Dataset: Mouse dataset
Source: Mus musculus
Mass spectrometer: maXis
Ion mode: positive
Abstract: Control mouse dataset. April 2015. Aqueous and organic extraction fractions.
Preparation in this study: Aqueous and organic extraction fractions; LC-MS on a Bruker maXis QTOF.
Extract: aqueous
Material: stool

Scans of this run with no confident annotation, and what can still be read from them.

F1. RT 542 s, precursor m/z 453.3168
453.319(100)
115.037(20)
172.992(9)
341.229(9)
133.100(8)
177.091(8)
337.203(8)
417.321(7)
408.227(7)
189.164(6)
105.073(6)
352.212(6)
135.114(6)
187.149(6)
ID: Formula: undetermined. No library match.

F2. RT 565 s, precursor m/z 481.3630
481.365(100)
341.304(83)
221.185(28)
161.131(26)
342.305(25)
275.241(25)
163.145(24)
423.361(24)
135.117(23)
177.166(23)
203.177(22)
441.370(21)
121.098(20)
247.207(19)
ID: C30H50NaO3+; most likely C30H50O3 as [M+Na]+. No structure assigned. This scan alone may not settle the call. (p = 0.78).
Peak assignments: 481.365: C30H50NaO3+ precursor; 341.304: C21H41O3+ (C9H9Na lost); 247.207: C17H27O+; 221.185: C13H26NaO+; 161.131: C12H17+; 135.117: C10H15+

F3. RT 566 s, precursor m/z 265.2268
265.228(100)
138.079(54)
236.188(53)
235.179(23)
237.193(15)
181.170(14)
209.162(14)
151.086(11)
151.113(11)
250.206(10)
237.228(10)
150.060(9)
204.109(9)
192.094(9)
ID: Candidate ion formulas, none certain: C16H29N2O+ (score 0.43, explains 40%). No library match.

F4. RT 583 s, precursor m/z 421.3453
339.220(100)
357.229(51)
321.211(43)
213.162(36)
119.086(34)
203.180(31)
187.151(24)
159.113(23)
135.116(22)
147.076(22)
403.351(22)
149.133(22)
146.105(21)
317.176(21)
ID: Best ion formula, uncertain: C30H45O+. Some main peaks are unassigned, so the spectrum may be mixed.

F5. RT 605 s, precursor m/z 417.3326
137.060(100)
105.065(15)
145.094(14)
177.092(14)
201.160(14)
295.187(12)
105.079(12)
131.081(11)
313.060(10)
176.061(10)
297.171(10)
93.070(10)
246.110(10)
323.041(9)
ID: Best ion formula, uncertain: C27H45O3+. This scan alone may not settle the call.

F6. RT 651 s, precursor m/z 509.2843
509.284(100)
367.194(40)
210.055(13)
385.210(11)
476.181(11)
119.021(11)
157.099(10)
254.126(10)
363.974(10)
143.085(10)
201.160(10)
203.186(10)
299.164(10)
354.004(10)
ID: Fragments with one fitting formula: 143.085 C11H11+. Formula: undetermined. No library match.

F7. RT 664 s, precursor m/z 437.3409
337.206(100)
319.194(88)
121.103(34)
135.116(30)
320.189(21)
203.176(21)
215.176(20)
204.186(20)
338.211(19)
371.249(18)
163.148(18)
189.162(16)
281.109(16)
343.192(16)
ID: Best ion formula, uncertain: C30H45O2+. Some main peaks are unassigned, so the spectrum may be mixed.

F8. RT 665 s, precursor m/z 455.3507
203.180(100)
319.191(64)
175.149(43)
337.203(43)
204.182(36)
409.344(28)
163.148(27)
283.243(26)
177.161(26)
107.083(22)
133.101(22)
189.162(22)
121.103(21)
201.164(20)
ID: The ion is C30H47O3+. Some main peaks are unassigned, so the spectrum may be mixed.

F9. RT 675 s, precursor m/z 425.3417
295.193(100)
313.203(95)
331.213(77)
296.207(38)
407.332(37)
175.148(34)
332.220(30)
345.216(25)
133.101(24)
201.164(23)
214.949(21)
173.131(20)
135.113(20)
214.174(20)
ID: Best ion formula, uncertain: C29H45O2+. Some main peaks are unassigned, so the spectrum may be mixed.

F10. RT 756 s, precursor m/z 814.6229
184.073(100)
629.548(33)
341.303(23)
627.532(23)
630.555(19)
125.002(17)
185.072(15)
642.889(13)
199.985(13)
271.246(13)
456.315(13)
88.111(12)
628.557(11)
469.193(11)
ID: Fragments with one fitting formula: 88.111 C5H14N+. Formula: undetermined. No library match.

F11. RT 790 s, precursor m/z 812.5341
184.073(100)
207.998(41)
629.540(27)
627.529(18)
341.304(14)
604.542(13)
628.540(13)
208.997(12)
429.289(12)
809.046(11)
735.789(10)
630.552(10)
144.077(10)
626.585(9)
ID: Best ion formula, uncertain: C44H79NO10P+. This scan alone may not settle the call. (p = 0.89).
Peak assignments: 628.540: C37H75NO4P+ (C7H4O6 lost); 627.529: C41H71O4+ (C3H8NO6P lost); 626.585: C42H76NO2+ (C2H3O8P lost); 341.304: C21H41O3+; 208.997: C9H6O4P+; 207.998: C5H7NO6P+; 184.073: C5H15NO4P+

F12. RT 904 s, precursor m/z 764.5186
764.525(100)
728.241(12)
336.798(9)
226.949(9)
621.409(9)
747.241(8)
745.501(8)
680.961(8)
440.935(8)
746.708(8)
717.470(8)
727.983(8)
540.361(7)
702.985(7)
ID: Best ion formula, uncertain: C43H75NO8P+. This scan alone may not settle the call.

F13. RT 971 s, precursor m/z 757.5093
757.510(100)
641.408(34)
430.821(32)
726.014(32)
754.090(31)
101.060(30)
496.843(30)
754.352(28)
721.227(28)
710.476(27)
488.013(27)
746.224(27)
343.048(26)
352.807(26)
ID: Best ion formula, uncertain: C43H75NaO7P+. Another ion of the same compound would help confirm this.
